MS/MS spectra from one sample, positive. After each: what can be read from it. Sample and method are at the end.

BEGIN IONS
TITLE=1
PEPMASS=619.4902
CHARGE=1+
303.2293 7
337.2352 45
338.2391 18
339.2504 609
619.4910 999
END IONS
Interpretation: Best ion formula, uncertain: C36H68NaO6+. This scan alone may not settle the call. Confidence 0.85. It comes off at 542 s.
Annotated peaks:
- 337.2352: C18H34NaO4+
- 339.2504: C18H36NaO4+
- 619.4910: C36H68NaO6+ precursor

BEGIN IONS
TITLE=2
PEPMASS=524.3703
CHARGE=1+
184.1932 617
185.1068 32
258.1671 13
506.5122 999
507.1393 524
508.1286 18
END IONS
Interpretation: The ion is C26H55NO7P+. This scan alone may not settle the call. Much of the strong signal is not assigned to this ion. It comes off at 548 s.

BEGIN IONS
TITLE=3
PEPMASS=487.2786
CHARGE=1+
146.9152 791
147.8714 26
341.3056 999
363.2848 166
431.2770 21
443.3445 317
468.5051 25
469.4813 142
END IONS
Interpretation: Best ion formula, uncertain: C23H45NaO7P+. This scan alone may not settle the call. It comes off at 555 s.

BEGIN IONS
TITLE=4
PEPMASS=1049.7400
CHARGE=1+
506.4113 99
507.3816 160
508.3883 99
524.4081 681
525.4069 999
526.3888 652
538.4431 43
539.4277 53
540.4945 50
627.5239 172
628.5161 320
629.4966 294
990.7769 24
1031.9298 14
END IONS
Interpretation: The ion is C52H109N2O14P2+. The selected precursor is its M+2 isotope peak. It comes off at 556 s.

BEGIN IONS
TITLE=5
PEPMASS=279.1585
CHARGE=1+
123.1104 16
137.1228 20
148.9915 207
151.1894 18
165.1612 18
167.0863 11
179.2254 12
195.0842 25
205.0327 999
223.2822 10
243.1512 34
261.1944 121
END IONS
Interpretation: The ion is C16H23O4+. This scan alone may not settle the call. Much of the strong signal is not assigned to this ion. It comes off at 559 s.

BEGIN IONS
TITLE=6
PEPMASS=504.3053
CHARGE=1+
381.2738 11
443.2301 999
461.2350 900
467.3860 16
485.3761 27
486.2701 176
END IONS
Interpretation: Best ion formula, uncertain: C23H48NNaO7P+. This scan alone may not settle the call. Much of the strong signal is not assigned to this ion. It comes off at 569 s.

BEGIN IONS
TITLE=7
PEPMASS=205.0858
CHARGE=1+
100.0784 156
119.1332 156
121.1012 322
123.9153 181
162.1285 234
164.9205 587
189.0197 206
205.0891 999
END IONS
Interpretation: The ion is C12H13O3+. This scan alone may not settle the call. It comes off at 569 s.

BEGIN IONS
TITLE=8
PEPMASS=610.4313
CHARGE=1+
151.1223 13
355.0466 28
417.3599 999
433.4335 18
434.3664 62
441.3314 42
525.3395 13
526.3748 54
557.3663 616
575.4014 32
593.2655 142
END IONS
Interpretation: Best ion formula, uncertain: C34H60NO8+. Class: Prenol lipids. This scan alone may not settle the call. Confidence 0.90. It comes off at 573 s.
Annotated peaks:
- 417.3599: C27H47NO2+•
- 526.3748: C29H52NO7+ (C5H8O lost)

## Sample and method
Sample origin: Homo sapiens
Instrument: LTQ Velos ETD
Clinical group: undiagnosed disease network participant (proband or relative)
Method: LC-MS/MS lipidomics positive mode
Material: blood plasma
Dataset: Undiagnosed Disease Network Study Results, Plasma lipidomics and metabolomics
